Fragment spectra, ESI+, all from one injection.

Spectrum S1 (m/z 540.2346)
(204.066, 100%)(C11H10NO3+) (325.118, 73%)(C18H17N2O4+) (508.208, 37%)(C27H30N3O7+ (loss of CH4O)) (343.129, 34%)(C18H19N2O5+ (loss of C10H15NO3)) (466.198, 22%)(C25H28N3O6+ (loss of C3H6O2)) (190.050, 20%)(C10H8NO3+) (313.118, 19%)(C17H17N2O4+) (172.039, 19%)(C10H6NO2+) (166.087, 17%)(C9H12NO2+) (124.076, 16%)(C7H10NO+)
Assignment: Ion formula probably C28H34N3O8+. It comes off at 159 s.

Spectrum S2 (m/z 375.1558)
(301.118, 100%)(C16H17N2O4+ (loss of C3H6O2)) (204.066, 45%)(C11H10NO3+ (loss of C8H13NO3)) (148.039, 39%)(C8H6NO2+) (255.113, 20%)(C15H15N2O2+ (loss of C4H8O4)) (283.108, 20%)(C16H15N2O3+ (loss of C3H8O3)) (273.124, 20%)(C15H17N2O3+ (loss of C4H6O3)) (166.050, 17%)(C8H8NO3+) (166.087, 14%)(C9H12NO2+) (343.130, 13%)(C18H19N2O5+ (loss of CH4O)) (319.129, 10%)(C16H19N2O5+ (loss of C3H4O))
Assignment: C19H23N2O6+; most likely C19H22N2O6 as [M+H]+. No structure assigned. It comes off at 159 s.

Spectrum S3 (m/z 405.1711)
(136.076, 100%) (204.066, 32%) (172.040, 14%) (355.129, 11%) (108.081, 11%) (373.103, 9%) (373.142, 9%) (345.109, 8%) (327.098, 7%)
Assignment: Small ions: 136.076 C8H10NO+, 108.081 C7H10N+. Possible markers: 136.076 (tyrosine immonium). It comes off at 161 s.

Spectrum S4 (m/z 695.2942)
(204.066, 100%)(C11H10NO3+) (164.071, 38%)(C9H10NO2+) (182.081, 36%)(C9H12NO3+) (325.118, 31%)(C18H17N2O4+) (303.134, 18%)(C16H19N2O4+) (166.086, 14%)(C9H12NO2+) (285.123, 14%)(C16H17N2O3+) (172.039, 13%)(C10H6NO2+) (357.145, 12%)(C19H21N2O5+) (122.060, 12%)(C7H8NO+)
Assignment: C35H43N4O11+; most likely C35H42N4O11 as [M+H]+. No structure assigned. It comes off at 162 s.

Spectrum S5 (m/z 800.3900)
(499.306, 100%)(C30H43O6+) (111.081, 49%)(C7H11O+) (481.295, 41%)(C30H41O5+) (369.206, 20%)(C23H29O4+) (387.217, 19%)(C23H31O5+) (139.075, 16%)(C8H11O2+) (165.091, 14%)(C10H13O2+) (638.336, 13%)(C33H52NO9S+ (loss of C6H10O5)) (123.080, 11%)(C8H11O+) (122.027, 10%)(C3H8NO2S+)
Assignment: C39H62NO14S+; most likely C39H61NO14S as [M+H]+. No structure assigned. Likely class: Steroids and steroid derivatives. It comes off at 162 s.
Possible structures for C39H61NO14S [M+H]+ (probability): CC1(C)C(=O)C(OC2OC(CO)C(O)C(O)C2O)CC2C1=CCC1C2(C)C(=O)CC2(C)C(C(C)(O)C(=O)CC(SCC(N)C(=O)O)C(C)(C)O)C(O)CC12C (in silico), p=14%; something else, p=86%

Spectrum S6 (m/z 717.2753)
(179.055, 100%)(C6H11O6+) (717.276, 69%)(C35H42N4NaO11+ (precursor)) (204.063, 67%)(C9H11NNaO3+) (528.174, 43%)(C27H27N3NaO7+ (loss of C8H15NO4)) (361.138, 43%)(C16H22N2NaO6+) (380.135, 24%)(C18H22NO8+) (180.063, 8%)(C7H11NNaO3+) (685.248, 8%)(C34H38N4NaO10+ (loss of CH4O)) (148.037, 7%)(C6H7NNaO2+) (560.200, 6%)(C28H31N3NaO8+ (loss of C7H11NO3))
Assignment: C35H42N4NaO11+; most likely C35H42N4O11 as [M+Na]+. No structure assigned. It comes off at 162 s.
Possible structures for C35H42N4O11 [M+Na]+ (probability): COC(=O)C1C(=O)c2c([nH]c(Cc3[nH]c(C=O)c(C)c3CCO)c2C)C1c1[nH]c(CC2NC(=O)C(C(O)CO)=C2C)c(C)c1CC(O)C(=O)O (in silico), p=6%; COC(=O)C1C(=O)c2c([nH]c(Cc3[nH]c(C=O)c(C)c3CCO)c2C)C1c1[nH]c(C(O)C2NC(=O)C(C(O)CO)=C2C)c(C)c1CCC(=O)O (in silico), p=4%; something else, p=90%

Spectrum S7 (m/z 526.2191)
(326.121, 100%) (325.118, 53%)(C18H17N2O4+) (495.196, 50%) (124.076, 17%)(C7H10NO+) (190.050, 17%)(C10H8NO3+) (204.066, 17%)(C11H10NO3+) (344.133, 16%)(C15H22NO8+ (loss of C12H10N2)) (168.065, 16%)(C8H10NO3+) (166.086, 15%)(C9H12NO2+) (138.091, 14%)(C8H12NO+)
Assignment: C27H32N3O8+; most likely C27H31N3O8 as [M+H]+. No structure assigned. This scan alone may not settle the call. It comes off at 163 s.

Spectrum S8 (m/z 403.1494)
(353.114, 100%)(C19H17N2O5+ (loss of CH6O2)) (182.081, 97%)(C9H12NO3+) (166.086, 94%)(C9H12NO2+) (325.118, 56%)(C18H17N2O4+ (loss of C2H6O3)) (138.091, 49%)(C8H12NO+) (265.097, 35%)(C16H13N2O2+ (loss of C4H10O5)) (307.108, 30%)(C18H15N2O3+ (loss of C2H8O4)) (110.097, 28%)(C7H12N+) (119.086, 28%)(C9H11+) (120.089, 27%)
Assignment: Ion formula probably C20H23N2O7+. This scan alone may not settle the call. It comes off at 163 s.

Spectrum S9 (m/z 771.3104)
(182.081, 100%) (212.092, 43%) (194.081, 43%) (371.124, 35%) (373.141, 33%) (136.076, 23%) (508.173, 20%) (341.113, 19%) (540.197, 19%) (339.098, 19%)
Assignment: Small ions: 136.076 C8H10NO+. Possible markers: 136.076 (tyrosine immonium). It comes off at 163 s.

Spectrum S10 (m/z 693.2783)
(319.129, 100%)(C16H19N2O5+) (301.118, 100%)(C16H17N2O4+) (259.108, 53%)(C14H15N2O3+) (204.066, 25%)(C11H10NO3+) (337.139, 14%)(C16H21N2O6+) (273.123, 7%)(C15H17N2O3+) (325.118, 5%)(C18H17N2O4+) (172.039, 5%)(C10H6NO2+) (255.113, 5%)(C15H15N2O2+)
Assignment: C35H41N4O11+; most likely C35H40N4O11 as [M+H]+. No structure assigned. It comes off at 165 s.

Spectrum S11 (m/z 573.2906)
(573.288, 100%)(C26H46NaO12+ (precursor)) (333.079, 59%)(C11H18NaO10+) (335.097, 21%)(C13H19O10+) (153.181, 3%) (329.342, 3%) (221.819, 3%)
Assignment: C26H46NaO12+; most likely C26H46O12 as [M+Na]+. No structure assigned. This scan alone may not settle the call. It comes off at 165 s.

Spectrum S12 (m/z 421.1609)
(166.087, 100%)(C9H12NO2+) (357.109, 80%)(C18H17N2O6+ (loss of C2H8O2)) (305.113, 62%)(C15H17N2O5+ (loss of C5H8O3)) (287.103, 58%)(C15H15N2O4+ (loss of C5H10O4)) (138.091, 50%)(C8H12NO+) (136.076, 48%)(C8H10NO+) (329.113, 27%)(C17H17N2O5+ (loss of C3H8O3)) (389.134, 23%)(C19H21N2O7+ (loss of CH4O)) (154.050, 21%)(C7H8NO3+) (120.081, 20%)(C8H10N+)
Assignment: C20H25N2O8+; most likely C20H24N2O8 as [M+H]+. No structure assigned. It comes off at 166 s.

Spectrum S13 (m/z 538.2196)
(166.086, 100%)(C9H12NO2+) (138.091, 50%)(C8H12NO+) (506.193, 46%)(C27H28N3O7+ (loss of CH4O)) (341.114, 31%)(C18H17N2O5+ (loss of C10H15NO3)) (353.113, 26%)(C19H17N2O5+ (loss of C9H15NO3)) (325.118, 24%)(C18H17N2O4+) (110.096, 21%)(C7H12N+) (172.039, 20%)(C10H6NO2+) (204.066, 16%)(C11H10NO3+) (465.188, 14%)(C25H27N3O6+•)
Assignment: C28H32N3O8+; most likely C28H31N3O8 as [M+H]+. No structure assigned. It comes off at 166 s.

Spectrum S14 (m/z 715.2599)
(359.122, 100%)(C16H20N2NaO6+) (341.111, 91%)(C16H18N2NaO5+) (380.135, 80%)(C18H22NO8+) (379.127, 18%) (327.094, 18%) (358.113, 17%)(C15H20NO9+) (715.262, 10%)(C35H40N4NaO11+ (precursor)) (321.122, 7%)(C17H18N2NaO3+) (381.143, 6%)
Assignment: Ion formula probably C35H40N4NaO11+. It comes off at 168 s.

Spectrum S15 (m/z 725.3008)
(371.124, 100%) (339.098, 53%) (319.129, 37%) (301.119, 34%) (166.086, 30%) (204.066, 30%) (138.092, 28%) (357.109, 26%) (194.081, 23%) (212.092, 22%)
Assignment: Small ions: 138.092 C8H12NO+. It comes off at 169 s.

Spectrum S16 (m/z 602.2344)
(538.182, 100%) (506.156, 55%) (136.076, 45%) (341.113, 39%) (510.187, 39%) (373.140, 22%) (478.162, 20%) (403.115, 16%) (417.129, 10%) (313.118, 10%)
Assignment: Tentative formulas, best first: C29H36N3O11+ (score 0.08, explains 97%). Small ions: 136.076 C8H10NO+. Possible markers: 136.076 (tyrosine immonium). It comes off at 169 s.

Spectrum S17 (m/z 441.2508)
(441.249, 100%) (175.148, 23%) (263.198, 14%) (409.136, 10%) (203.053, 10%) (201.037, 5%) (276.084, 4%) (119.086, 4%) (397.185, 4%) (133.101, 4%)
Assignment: Small ions: 133.101 C10H13+, 119.086 C9H11+. It comes off at 169 s.

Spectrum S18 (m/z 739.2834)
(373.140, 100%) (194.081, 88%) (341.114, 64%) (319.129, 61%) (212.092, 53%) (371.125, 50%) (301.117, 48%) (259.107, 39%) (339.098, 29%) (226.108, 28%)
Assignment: No confident match or formula. It comes off at 170 s.

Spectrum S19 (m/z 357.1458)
(204.066, 100%)(C11H10NO3+ (loss of C8H11NO2)) (172.039, 28%)(C10H6NO2+ (loss of C9H15NO3)) (177.055, 11%)(C10H9O3+ (loss of C9H12N2O2)) (208.097, 5%)(C11H14NO3+ (loss of C8H7NO2))
Assignment: C19H21N2O5+; most likely C19H20N2O5 as [M+H]+. No structure assigned. It comes off at 171 s.

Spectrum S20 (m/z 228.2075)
(156.139, 100%)(C9H18NO+ (loss of C3H8N2)) (183.149, 97%)(C10H19N2O+ (loss of C2H7N))
Assignment: Ion formula probably C12H26N3O+. This scan alone may not settle the call. It comes off at 172 s.

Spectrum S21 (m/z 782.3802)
(620.326, 100%)(C33H50NO8S+ (loss of C6H10O5)) (97.065, 14%)(C6H9O+) (174.059, 14%)(C7H12NO2S+) (139.075, 14%)(C8H11O2+) (111.081, 13%)(C7H11O+) (481.294, 12%)(C30H41O5+) (602.314, 9%)(C33H48NO7S+ (loss of C6H12O6)) (109.065, 8%)(C7H9O+) (175.112, 7%)(C12H15O+) (187.112, 6%)(C13H15O+)
Assignment: C39H60NO13S+; most likely C39H59NO13S as [M+H]+. No structure assigned. It comes off at 172 s.

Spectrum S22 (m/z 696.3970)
(481.296, 100%) (463.286, 58%) (111.081, 57%)(C7H11O+) (499.305, 51%)(C30H43O6+ (loss of C6H15NO6)) (95.049, 38%)(C6H7O+) (135.081, 37%)(C9H11O+) (625.336, 30%)(C36H49O9+ (loss of H9NO3)) (139.076, 30%)(C8H11O2+) (123.080, 28%)(C8H11O+) (113.060, 27%)(C6H9O2+)
Assignment: C36H58NO12+; most likely C36H54O12 as [M+NH4]+. No structure assigned. It comes off at 173 s.
Possible structures for C36H54O12 [M+NH4]+ (probability): arvenin III, CC(C)(O)C=CC(=O)C(C)(O)C1C(O)CC2(C)C3CC=C4C(CC(OC5OC(CO)C(O)C(O)C5O)C(=O)C4(C)C)C3(C)C(=O)CC12C, p=12%; something else, p=88%

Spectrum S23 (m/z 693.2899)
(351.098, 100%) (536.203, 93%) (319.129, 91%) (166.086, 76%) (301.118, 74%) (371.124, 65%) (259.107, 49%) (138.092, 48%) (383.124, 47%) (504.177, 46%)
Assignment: Small ions: 138.092 C8H12NO+. It comes off at 174 s.

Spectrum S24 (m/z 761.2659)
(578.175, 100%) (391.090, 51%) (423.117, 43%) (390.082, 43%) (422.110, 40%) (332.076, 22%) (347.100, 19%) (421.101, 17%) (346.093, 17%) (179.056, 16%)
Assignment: Composition C37H45O17+; not identified further. This scan alone may not settle the call. It comes off at 174 s.

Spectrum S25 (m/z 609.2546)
(207.065, 100%)(C11H11O4+) (175.039, 41%)(C10H7O3+) (147.044, 11%)(C9H7O2+) (119.049, 7%)(C8H7O+) (121.065, 7%)(C8H9O+) (173.097, 6%)(C12H13O+) (351.109, 6%)(C17H19O8+) (174.100, 5%) (216.110, 5%) (215.107, 5%)(C14H15O2+)
Assignment: C30H41O13+; most likely C30H40O13 as [M+H]+. No structure assigned. It comes off at 175 s.

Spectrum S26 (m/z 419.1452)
(387.119, 100%)(C19H19N2O7+ (loss of CH4O)) (405.130, 85%)(C19H21N2O8+ (loss of CH2)) (327.098, 65%)(C17H15N2O5+ (loss of C3H8O3)) (299.103, 38%)(C16H15N2O4+ (loss of C4H8O4)) (271.108, 19%)(C15H15N2O3+ (loss of C5H8O5)) (313.081, 16%)(C16H13N2O5+ (loss of C4H10O3)) (355.092, 16%)(C18H15N2O6+ (loss of C2H8O2)) (369.108, 15%)(C19H17N2O6+ (loss of CH6O2)) (312.074, 15%)(C16H12N2O5+•) (295.072, 14%)
Assignment: Ion formula probably C20H23N2O8+. It comes off at 177 s.

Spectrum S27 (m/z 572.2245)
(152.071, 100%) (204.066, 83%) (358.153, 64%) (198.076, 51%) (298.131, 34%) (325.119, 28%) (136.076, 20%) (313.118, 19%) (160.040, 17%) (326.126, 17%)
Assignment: Tentative formulas, best first: C28H34N3O10+ (score 0.18, explains 100%). Small ions: 152.071 C8H10NO2+, 136.076 C8H10NO+. Possible markers: 136.076 (tyrosine immonium). It comes off at 177 s.

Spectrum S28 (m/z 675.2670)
(301.118, 100%)(C16H17N2O4+) (259.108, 37%)(C14H15N2O3+) (204.065, 24%)(C11H10NO3+) (319.128, 10%)(C16H19N2O5+) (138.091, 4%)(C8H12NO+)
Assignment: Ion formula probably C35H39N4O10+. This ion alone may not settle the call. It comes off at 178 s.

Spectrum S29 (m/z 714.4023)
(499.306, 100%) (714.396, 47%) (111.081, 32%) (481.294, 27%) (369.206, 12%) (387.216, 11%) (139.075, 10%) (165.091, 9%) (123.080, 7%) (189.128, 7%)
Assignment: Small ions: 123.080 C8H11O+, 111.081 C7H11O+. It comes off at 178 s.

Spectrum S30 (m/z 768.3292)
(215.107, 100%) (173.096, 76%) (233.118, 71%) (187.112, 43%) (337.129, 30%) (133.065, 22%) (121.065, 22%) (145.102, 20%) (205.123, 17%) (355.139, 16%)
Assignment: Small ions: 145.102 C11H13+, 121.065 C8H9O+. It comes off at 179 s.

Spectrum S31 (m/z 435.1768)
(371.124, 100%)(C19H19N2O6+ (loss of C2H8O2)) (311.102, 89%) (339.098, 69%)(C18H15N2O5+ (loss of C3H12O3)) (403.151, 61%)(C20H23N2O7+ (loss of CH4O)) (136.076, 56%)(C8H10NO+) (259.108, 48%)(C14H15N2O3+ (loss of C7H12O5)) (343.129, 43%)(C18H19N2O5+ (loss of C3H8O3)) (315.134, 32%)(C17H19N2O4+ (loss of C4H8O4)) (283.108, 20%)(C16H15N2O3+ (loss of C5H12O5)) (280.084, 15%)
Assignment: C21H27N2O8+; most likely C21H26N2O8 as [M+H]+. No structure assigned. It comes off at 179 s.

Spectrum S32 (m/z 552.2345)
(520.208, 100%)(C28H30N3O7+ (loss of CH4O)) (339.134, 61%)(C19H19N2O4+) (367.129, 59%)(C20H19N2O5+ (loss of C9H15NO3)) (355.129, 29%)(C19H19N2O5+ (loss of C10H15NO3)) (488.183, 16%)(C27H26N3O6+ (loss of C2H8O2)) (335.102, 13%)(C19H15N2O4+) (354.120, 8%) (166.086, 8%)(C9H12NO2+) (492.214, 8%)(C27H30N3O6+ (loss of C2H4O2)) (138.092, 7%)(C8H12NO+)
Assignment: C29H34N3O8+; most likely C29H33N3O8 as [M+H]+. No structure assigned. It comes off at 179 s.

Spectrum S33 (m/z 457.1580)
(425.132, 100%)(C20H22N2NaO7+ (loss of CH4O)) (393.106, 82%) (361.079, 19%) (375.094, 12%) (397.138, 9%)(C19H22N2NaO6+ (loss of C2H4O2)) (365.112, 8%)(C18H18N2NaO5+ (loss of C3H8O3)) (411.116, 8%)(C19H20N2NaO7+ (loss of C2H6O)) (191.143, 7%)(C13H19O+) (457.155, 6%)(C21H26N2NaO8+ (precursor))
Assignment: C21H26N2NaO8+; most likely C21H26N2O8 as [M+Na]+. No structure assigned. This ion alone may not settle the call. It comes off at 180 s.

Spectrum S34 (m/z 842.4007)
(499.306, 100%)(C30H43O6+) (111.080, 62%)(C7H11O+) (481.295, 51%)(C30H41O5+) (369.206, 22%)(C23H29O4+) (139.075, 21%)(C8H11O2+) (387.217, 21%)(C23H31O5+) (602.315, 16%) (165.091, 15%)(C10H13O2+) (661.359, 15%)(C36H53O11+ (loss of C5H11NO4S)) (174.058, 15%)(C7H12NO2S+)
Assignment: Ion formula probably C41H64NO15S+. It comes off at 180 s.

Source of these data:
Sample origin: Cucumis melo
Mass spectrometer: Q Exactive
Material: leaf 5
Treatment: uninoculated control
Dataset: bacterized plants
